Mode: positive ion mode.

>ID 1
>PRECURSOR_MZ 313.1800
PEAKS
57.0703;52[C4H9+] 198.1045;37[C14H14O+•] 211.1117;26[C15H15O+]
213.1275;47[C15H17O+] 239.1432;46[C17H19O+ (loss of C3H6O2)] 242.0934;39[C15H14O3+•]
254.1654;81 257.1166;81[C16H17O3+ (loss of C4H8)] 267.1743;28[C19H23O+ (loss of CH2O2)]
269.1895;202[C19H25O+ (loss of CO2)] 283.1323;31[C18H19O3+ (loss of C2H6)] 298.1559;30[C19H22O3+•]
298.2121;91 313.1798;999[precursor]
//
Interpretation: C20H25O3+; most likely C20H24O3 as [M+H]+. No structure assigned. (p = 0.86). Observed at 375 s.

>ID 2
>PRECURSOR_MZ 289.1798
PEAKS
57.0704;997[C4H9+] 90.9767;999 159.1172;55[C12H15+]
185.1317;61[C14H17+] 187.1118;200[C13H15O+] 189.1279;123[C13H17O+]
205.1218;242[C13H17O2+ (loss of C5H8O)] 215.1063;76[C14H15O2+ (loss of C4H10O)] 217.0869;53[C13H13O3+ (loss of C5H12)]
220.9349;237 233.1172;298[C14H17O3+ (loss of C4H8)] 243.1735;55[C17H23O+ (loss of CH2O2)]
261.1858;139[C17H25O2+ (loss of CO)] 289.1799;355[precursor]
//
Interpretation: The ion is C18H25O3+. (p = 0.99). Observed at 399 s.

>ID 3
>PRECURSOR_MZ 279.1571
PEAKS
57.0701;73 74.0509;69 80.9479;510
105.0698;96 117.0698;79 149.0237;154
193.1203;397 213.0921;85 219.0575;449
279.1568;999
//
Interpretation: Best ion formula, uncertain: C14H24NaO4+. Another ion of the same compound would help confirm this. Observed at 290 s.

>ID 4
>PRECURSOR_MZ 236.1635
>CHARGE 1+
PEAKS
190.1580;58 208.1700;228[C13H22NO+ (loss of CO)] 228.8901;40
236.1639;999[precursor]
//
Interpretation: C14H22NO2+; most likely C14H21NO2 as [M+H]+. No structure assigned. This scan alone may not settle the call. (p = 0.73). Observed at 252 s.
Possible structures for C14H21NO2 [M+H]+ (probability): 5-octylpyridine-2-carboxylic acid, CCCCCCCCc1ccc(C(=O)O)nc1, p=0.15 | other, p=0.85

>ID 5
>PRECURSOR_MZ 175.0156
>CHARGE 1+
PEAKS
53.0391;75[C4H5+] 77.0389;28[C6H5+ (loss of H3PO4)] 95.0491;337[C6H7O+ (loss of HPO3)]
105.0449;109 175.0155;999[precursor]
//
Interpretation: [M+H]+ of C6H7O4P; best candidate, uncertain: Phenylphosphoric acid, O=P(O)(O)Oc1ccccc1. (p = 0.61). Observed at 258 s.
Possible structures for C6H7O4P [M+H]+ (probability): Phenylphosphoric acid, O=P(O)(O)Oc1ccccc1, p=0.61 | other, p=0.39

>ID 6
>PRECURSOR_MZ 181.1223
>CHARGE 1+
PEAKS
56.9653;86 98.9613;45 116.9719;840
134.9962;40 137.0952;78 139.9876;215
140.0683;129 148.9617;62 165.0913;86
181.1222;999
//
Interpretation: The ion is C11H17O2+. This scan alone may not settle the call. Much of the strong signal is not assigned to this ion. Observed at 378 s.

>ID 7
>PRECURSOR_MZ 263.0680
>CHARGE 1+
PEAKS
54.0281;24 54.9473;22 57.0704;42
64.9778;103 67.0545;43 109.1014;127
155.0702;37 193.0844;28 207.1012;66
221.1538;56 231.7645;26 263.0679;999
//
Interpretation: Best ion formula, uncertain: C15H12NaO3+. Another ion of the same compound would help confirm this. Observed at 308 s.

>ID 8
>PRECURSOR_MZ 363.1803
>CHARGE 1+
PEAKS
57.0704;999[C4H9+] 90.9766;199 158.9643;105
191.1066;71[C12H15O2+] 219.1013;105[C13H15O3+] 221.0806;416[C12H13O4+]
233.1186;45 263.0914;924[C14H15O5+] 263.1194;45
275.1635;121[C17H23O3+ (loss of C3H4O3)] 317.1731;44 325.0539;43
363.1790;299[precursor]
//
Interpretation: C20H27O6+; most likely C20H26O6 as [M+H]+. No structure assigned. (p = 0.86). Observed at 340 s.

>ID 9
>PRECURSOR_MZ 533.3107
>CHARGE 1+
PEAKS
57.0704;999[C4H9+] 69.0703;137[C5H9+] 138.0783;51
205.1223;177[C13H17O2+] 243.1377;45[C16H19O2+] 245.1177;381[C15H17O3+]
277.1802;85[C17H25O3+] 289.1804;80[C18H25O3+] 301.1799;430[C19H25O3+]
315.3698;41 317.1740;102[C19H25O4+] 340.8300;44
361.2632;44 457.0700;46
//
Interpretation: C30H45O8+; most likely C30H44O8 as [M+H]+. No structure assigned. (p = 0.81). Observed at 410 s.

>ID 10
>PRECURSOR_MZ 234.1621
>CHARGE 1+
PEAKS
55.0548;206[C4H7+] 57.0704;187[C4H9+] 69.0702;279[C5H9+]
81.0701;175[C6H9+] 83.0857;526[C6H11+] 95.0855;155[C7H11+]
97.1012;396[C7H13+] 100.0756;177[C5H10NO+] 111.0802;176[C7H11O+]
121.1013;175[C9H13+] 163.1481;413 181.1586;182
198.1852;219[C12H24NO+ (loss of HCl)] 234.1617;999[precursor]
//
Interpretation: Best ion formula, uncertain: C12H25ClNO+. (p = 0.54). Observed at 343 s.
Possible structures for C12H24ClNO [M+H]+ (probability): 12-chlorododecanamide, NC(=O)CCCCCCCCCCCCl, p=0.37 | other, p=0.63

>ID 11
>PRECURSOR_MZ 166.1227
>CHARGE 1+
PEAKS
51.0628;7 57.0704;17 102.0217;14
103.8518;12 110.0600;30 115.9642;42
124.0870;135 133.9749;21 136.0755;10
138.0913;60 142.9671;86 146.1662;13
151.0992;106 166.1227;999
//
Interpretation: Best ion formula, uncertain: C10H16NO+. Observed at 383 s.

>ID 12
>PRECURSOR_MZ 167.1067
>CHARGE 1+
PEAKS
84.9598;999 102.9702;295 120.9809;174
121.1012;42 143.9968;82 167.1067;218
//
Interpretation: Best ion formula, uncertain: C10H15O2+. Much of the strong signal is not assigned to this ion. Observed at 299 s.

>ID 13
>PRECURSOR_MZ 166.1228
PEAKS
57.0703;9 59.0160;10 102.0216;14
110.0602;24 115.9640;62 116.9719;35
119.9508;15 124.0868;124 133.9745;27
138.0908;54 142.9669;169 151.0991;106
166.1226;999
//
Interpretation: Best ion formula, uncertain: C10H16NO+. Observed at 324 s.

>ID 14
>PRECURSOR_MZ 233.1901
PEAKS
91.0543;999[C7H7+] 105.0699;492[C8H9+] 117.0699;412[C9H9+]
129.0697;58 155.0856;200 178.0777;77
191.0853;313 203.0855;59 204.0935;139
205.1015;260 217.1593;116[C15H21O+ (loss of CH4)] 218.1091;299
233.1899;996[precursor]
//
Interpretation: C16H25O+; most likely C16H24O as [M+H]+. No structure assigned. (p = 0.70). Observed at 264 s.
Possible structures for C16H24O [M+H]+ (probability): p-Octylacetophenone, CCCCCCCCc1ccc(C(C)=O)cc1, p=0.53 | other, p=0.47

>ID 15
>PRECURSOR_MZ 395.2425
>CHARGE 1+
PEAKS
57.0704;999[C4H9+] 131.0859;43[C10H11+] 149.0962;62[C10H13O+]
153.0910;149[C9H13O2+] 177.0911;519[C11H13O2+] 193.1224;83[C12H17O2+]
195.1014;189[C11H15O3+] 221.1175;128[C13H17O3+] 223.0967;92[C12H15O4+]
233.1538;53[C15H21O2+] 251.1638;49[C15H23O3+] 261.1487;360[C16H21O3+]
279.1601;247[C16H23O4+] 309.1858;73[C21H25O2+ (loss of CH10O4)]
//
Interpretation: Best ion formula, uncertain: C22H35O6+. Another ion of the same compound would help confirm this. (p = 0.66). Observed at 384 s.

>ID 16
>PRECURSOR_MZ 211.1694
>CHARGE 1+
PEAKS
55.0548;377[C4H7+] 67.0546;436[C5H7+] 69.0703;363[C5H9+]
81.0701;532[C6H9+] 83.0857;477[C6H11+] 95.0856;999[C7H11+]
97.0648;255[C6H9O+] 97.1014;342[C7H13+] 105.0696;212[C8H9+]
109.1014;585[C8H13+] 119.0856;260 133.1014;298[C10H13+ (loss of C3H10O2)]
175.1483;684[C13H19+ (loss of 2 H2O)] 193.1587;277[C13H21O+ (loss of H2O)]
//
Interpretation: Likely the lipid FA 13:1;O (C13H24O3, [M+H-H2O]+). (p = 0.74). Observed at 278 s.

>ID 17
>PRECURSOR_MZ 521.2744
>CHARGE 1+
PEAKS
57.0704;747[C4H9+] 97.0648;148[C6H9O+] 135.1164;124[C10H15+]
179.1064;231[C11H15O2+] 273.1125;190[C16H17O4+] 329.1745;579[C20H25O4+]
343.1533;133[C20H23O5+] 347.1899;144 359.1841;145[C21H27O5+]
361.1657;189[C20H25O6+] 397.2346;101 399.2147;164
417.2270;999[C24H33O6+] 459.2370;117[C26H35O7+ (loss of C2H6O2)]
//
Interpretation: C28H41O9+; most likely C28H40O9 as [M+H]+. No structure assigned. (p = 0.85). Observed at 381 s.

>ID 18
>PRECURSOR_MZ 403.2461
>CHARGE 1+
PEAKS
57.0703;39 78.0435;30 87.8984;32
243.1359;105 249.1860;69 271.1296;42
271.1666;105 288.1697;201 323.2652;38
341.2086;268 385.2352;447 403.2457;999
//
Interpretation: Mass differences fit H2O to 385.2352. By mass alone: 57.0703 C4H9+. Formula candidates: C22H36NaO5+ 0.28. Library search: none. Observed at 395 s.

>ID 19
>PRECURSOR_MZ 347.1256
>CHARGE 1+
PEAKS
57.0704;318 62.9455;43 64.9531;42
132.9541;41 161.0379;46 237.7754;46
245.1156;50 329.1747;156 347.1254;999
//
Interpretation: Best ion formula, uncertain: C20H20NaO4+. This scan alone may not settle the call. Observed at 378 s.

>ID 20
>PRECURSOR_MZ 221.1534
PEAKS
57.0704;315[C4H9+] 67.0212;52 81.0701;141[C6H9+]
90.9765;343 93.0701;67[C7H9+] 95.0857;112[C7H11+]
107.0863;61[C8H11+] 109.1012;68[C8H13+] 119.0859;81[C9H11+]
123.1165;68[C9H15+ (loss of C5H6O2)] 147.1174;87[C11H15+ (loss of C3H6O2)] 165.0908;873[C10H13O2+ (loss of C4H8)]
203.1790;171 221.1536;999[precursor]
//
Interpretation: C14H21O2+; most likely C14H20O2 as [M+H]+. No structure assigned. (p = 0.81). Observed at 335 s.
Possible structures for C14H20O2 [M+H]+ (probability): 2,6-Di-tert-butyl-1,4-benzoquinone, CC(C)(C)C1=CC(=O)C=C(C(C)(C)C)C1=O, p=0.31 | 2,2,5,7,8-Pentamethyl-6-chromanol, Cc1c(C)c2c(c(C)c1O)CCC(C)(C)O2, p=0.21 | CC(C)(C)C1=CC(=O)C(C(C)(C)C)=CC1=O, p=0.11 | 3,5-Di-tert-butyl-o-benzoquinone, CC(C)(C)C1=CC(=O)C(=O)C(C(C)(C)C)=C1, p=0.06 | other, p=0.31

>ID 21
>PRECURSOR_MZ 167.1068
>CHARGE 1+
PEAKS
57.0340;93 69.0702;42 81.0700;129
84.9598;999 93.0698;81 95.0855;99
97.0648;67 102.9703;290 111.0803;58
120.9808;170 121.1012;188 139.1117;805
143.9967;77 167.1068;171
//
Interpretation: The ion is C10H15O2+. Much of the strong signal is not assigned to this ion. Observed at 323 s.

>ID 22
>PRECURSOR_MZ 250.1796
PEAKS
57.0703;55[C4H9+] 148.1118;54[C10H14N+] 162.0907;24[C10H12NO+ (loss of C5H12O)]
175.1477;31[C13H19+ (loss of C2H5NO2)] 176.1068;312[C11H14NO+ (loss of C4H10O)] 177.1146;164
189.1275;23[C13H17O+ (loss of C2H7NO)] 190.1219;20[C12H16NO+ (loss of C3H8O)] 192.1382;24[C12H18NO+ (loss of C3H6O)]
194.1259;85 203.1437;25[C14H19O+ (loss of CH5NO)] 204.1510;18
218.1536;80[C14H20NO+ (loss of CH4O)] 250.1799;999[precursor]
//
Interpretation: C15H24NO2+; most likely C15H23NO2 as [M+H]+. No structure assigned. (p = 0.86). Observed at 379 s.

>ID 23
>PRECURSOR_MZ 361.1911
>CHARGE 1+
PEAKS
91.0542;31[C7H7+] 107.0496;27[C7H7O+] 125.9286;26
156.0810;48[C11H10N+] 201.0155;26 227.0821;104[C13H11N2O2+]
228.0895;40[C13H12N2O2+•] 239.1543;32[C16H19N2+] 241.1332;44[C15H17N2O+]
253.1344;27[C16H17N2O+] 269.1298;57 270.1367;109[C16H18N2O2+•]
315.1124;43 361.1916;999[precursor]
//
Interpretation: C23H25N2O2+; most likely C23H24N2O2 as [M+H]+. No structure assigned. (p = 0.72). Observed at 320 s.
Possible structures for C23H24N2O2 [M+H]+ (probability): N-[3-(dibenzylamino)-4-methoxyphenyl]acetamide, COc1ccc(NC(C)=O)cc1N(Cc1ccccc1)Cc1ccccc1, p=0.09 | CCOc1ccc(N=Nc2cc(C)c(OCc3ccccc3)c(C)c2)cc1, p=0.05 | other, p=0.86

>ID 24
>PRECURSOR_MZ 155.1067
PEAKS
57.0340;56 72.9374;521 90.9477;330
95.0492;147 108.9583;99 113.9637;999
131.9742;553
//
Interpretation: C9H15O2+; most likely C9H14O2 as [M+H]+. No structure assigned. Much of the strong signal is not assigned to this ion. Observed at 301 s.

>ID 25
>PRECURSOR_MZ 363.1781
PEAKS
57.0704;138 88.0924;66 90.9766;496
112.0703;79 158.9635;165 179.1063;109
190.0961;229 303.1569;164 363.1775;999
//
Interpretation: Mass differences fit C2H4O2 to 303.1569. By mass alone: 57.0704 C4H9+. Formula: undetermined. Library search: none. Observed at 368 s.

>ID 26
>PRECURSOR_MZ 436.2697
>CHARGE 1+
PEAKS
57.0704;150[C4H9+] 119.0855;134[C9H11+] 120.0892;194
193.1222;74[C12H17O2+] 231.1024;195[C14H15O3+] 261.1124;999[C15H17O4+]
271.1699;61[C18H23O2+] 281.1548;78 317.1738;521[C19H25O4+]
331.9248;56 337.9269;70 351.1544;74
403.2336;58
//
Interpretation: Best ion formula, uncertain: C24H38NO6+. (p = 0.77). Observed at 396 s.

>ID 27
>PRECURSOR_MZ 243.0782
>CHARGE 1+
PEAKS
69.0702;226[C5H9+] 175.0155;999[C6H8O4P+ (loss of C5H8)] 187.0154;130[C7H8O4P+ (loss of C4H8)]
201.0310;52[C8H10O4P+ (loss of C3H6)] 243.0781;196[precursor]
//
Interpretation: C11H16O4P+; most likely C11H15O4P as [M+H]+. No structure assigned. (p = 0.78). Observed at 257 s.
Possible structures for C11H15O4P [M+H]+ (probability): CC1(C)COP(=O)(Oc2ccccc2)OC1, p=0.49 | CC1(C)CCOP(=O)(Oc2ccccc2)O1, p=0.08 | CC1CC(C)OP(=O)(Oc2ccccc2)O1, p=0.03 | other, p=0.40

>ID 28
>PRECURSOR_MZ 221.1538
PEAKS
57.0704;146[C4H9+] 83.0493;140[C5H7O+] 90.9766;69
109.1012;36[C8H13+] 137.0962;53[C9H13O+ (loss of C5H8O)] 165.0910;852[C10H13O2+ (loss of C4H8)]
221.1537;999[precursor]
//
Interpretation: C14H21O2+; most likely C14H20O2 as [M+H]+. No structure assigned. (p = 0.84). Observed at 297 s.
Possible structures for C14H20O2 [M+H]+ (probability): 2,6-Di-tert-butyl-1,4-benzoquinone, CC(C)(C)C1=CC(=O)C=C(C(C)(C)C)C1=O, p=0.25 | CC(C)(C)C1=CC(=O)C(C(C)(C)C)=CC1=O, p=0.11 | other, p=0.64

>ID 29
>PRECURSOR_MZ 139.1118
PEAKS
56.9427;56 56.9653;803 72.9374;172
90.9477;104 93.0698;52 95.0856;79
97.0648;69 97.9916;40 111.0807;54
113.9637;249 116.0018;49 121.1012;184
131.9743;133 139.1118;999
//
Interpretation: The ion is C9H15O+. Much of the strong signal is not assigned to this ion. Observed at 323 s.

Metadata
Source given for the study: environmental samples
Mass spectrometer: Q Exactive
Method: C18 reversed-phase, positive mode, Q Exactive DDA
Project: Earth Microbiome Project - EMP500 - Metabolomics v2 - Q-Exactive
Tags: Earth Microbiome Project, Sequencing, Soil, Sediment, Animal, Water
